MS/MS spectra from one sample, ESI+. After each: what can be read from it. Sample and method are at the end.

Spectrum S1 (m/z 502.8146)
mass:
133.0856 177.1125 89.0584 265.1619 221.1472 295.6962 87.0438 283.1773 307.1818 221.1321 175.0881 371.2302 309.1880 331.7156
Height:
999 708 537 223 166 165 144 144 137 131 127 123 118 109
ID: Fragments with one fitting formula: 89.0584 C4H9O2+, 87.0438 C4H7O2+. Often a marker: 89.0584 (polyethylene glycol unit); isomers are possible. Elutes at 3.6 min.

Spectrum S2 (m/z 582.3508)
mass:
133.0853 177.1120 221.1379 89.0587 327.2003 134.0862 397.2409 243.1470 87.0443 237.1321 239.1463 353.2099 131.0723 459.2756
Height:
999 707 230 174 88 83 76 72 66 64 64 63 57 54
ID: Fragments with one fitting formula: 89.0587 C4H9O2+, 87.0443 C4H7O2+. Often a marker: 89.0587 (polyethylene glycol unit); isomers are possible. Elutes at 3.7 min.

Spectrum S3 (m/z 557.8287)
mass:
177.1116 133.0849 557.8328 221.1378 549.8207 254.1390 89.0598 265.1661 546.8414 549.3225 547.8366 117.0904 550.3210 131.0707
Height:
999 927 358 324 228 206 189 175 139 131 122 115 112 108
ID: Fragments with one fitting formula: 131.0707 C6H11O3+, 89.0598 C4H9O2+. Often a marker: 89.0598 (polyethylene glycol unit); isomers are possible. Elutes at 3.7 min.

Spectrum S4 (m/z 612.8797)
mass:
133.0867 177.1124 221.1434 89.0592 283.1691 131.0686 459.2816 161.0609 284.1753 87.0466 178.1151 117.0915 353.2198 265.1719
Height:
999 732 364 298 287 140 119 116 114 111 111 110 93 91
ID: Fragments with one fitting formula: 117.0915 C6H13O2+, 89.0592 C4H9O2+. Often a marker: 89.0592 (polyethylene glycol unit); isomers are possible. Elutes at 3.8 min.

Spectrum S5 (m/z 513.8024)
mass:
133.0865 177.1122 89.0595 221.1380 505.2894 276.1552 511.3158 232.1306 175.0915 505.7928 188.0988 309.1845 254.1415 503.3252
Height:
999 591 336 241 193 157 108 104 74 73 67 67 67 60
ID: Fragments with one fitting formula: 133.0865 C6H13O3+, 89.0595 C4H9O2+. Often a marker: 133.0865 (polyethylene glycol unit), 89.0595 (polyethylene glycol unit); isomers are possible. Elutes at 3.6 min.

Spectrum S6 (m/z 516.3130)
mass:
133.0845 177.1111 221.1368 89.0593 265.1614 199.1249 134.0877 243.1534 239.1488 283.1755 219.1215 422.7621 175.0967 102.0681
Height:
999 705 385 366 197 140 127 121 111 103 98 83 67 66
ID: Best ion formula, uncertain: C26H46NO9+. A better scan would help confirm this. Estimated probability 0.71. Elutes at 3.6 min.
Fragment ions: 89.0593 C4H9O2+; 133.0845 C6H13O3+; 175.0967 C8H15O4+; 177.1111 C8H17O4+; 219.1215 C10H19O5+; 221.1368 C10H21O5+; 239.1488 C10H23O6+; 283.1755 C12H27O7+

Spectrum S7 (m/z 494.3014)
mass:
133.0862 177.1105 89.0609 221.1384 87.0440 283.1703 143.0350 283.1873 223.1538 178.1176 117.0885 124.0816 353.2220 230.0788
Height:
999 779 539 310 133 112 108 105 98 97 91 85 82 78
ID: Fragments with one fitting formula: 89.0609 C4H9O2+, 87.0440 C4H7O2+. Often a marker: 89.0609 (polyethylene glycol unit); isomers are possible. Elutes at 3.6 min.

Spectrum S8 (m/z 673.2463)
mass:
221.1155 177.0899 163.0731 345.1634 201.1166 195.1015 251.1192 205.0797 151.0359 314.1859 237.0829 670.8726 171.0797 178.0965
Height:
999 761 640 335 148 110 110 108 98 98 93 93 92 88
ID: Best ion formula, uncertain: C34H41O14+. A better scan would help confirm this. Estimated probability 0.69. Elutes at 3.8 min.
Ranked candidates for C34H40O14 [M+H]+: Saccharumoside A, COc1cc(C(=O)OCC2OC(Oc3ccc(C4Oc5c(OC)cc(CCCO)cc5C4CO)cc3OC)C(O)C(O)C2O)ccc1O: 0.12; COc1cc(OC2OC(COC(=O)c3ccc(O)c(OC)c3)C(O)C(O)C2O)cc(C2Oc3c(OC)cc(CCCO)cc3C2CO)c1: 0.03; none of these: 0.85
Fragment ions: 171.0797 C12H11O+; 177.0899 C11H13O2+; 195.1015 C11H15O3+; 221.1155 C13H17O3+; 345.1634 C27H21+

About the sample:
Source: Homo sapiens
Instrument: maXis
Preparation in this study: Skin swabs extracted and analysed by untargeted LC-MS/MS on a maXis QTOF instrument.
Material: skin swab
Clinical group: psoriasis
Data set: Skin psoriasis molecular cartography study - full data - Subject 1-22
Tags: Skin, Psoriasis
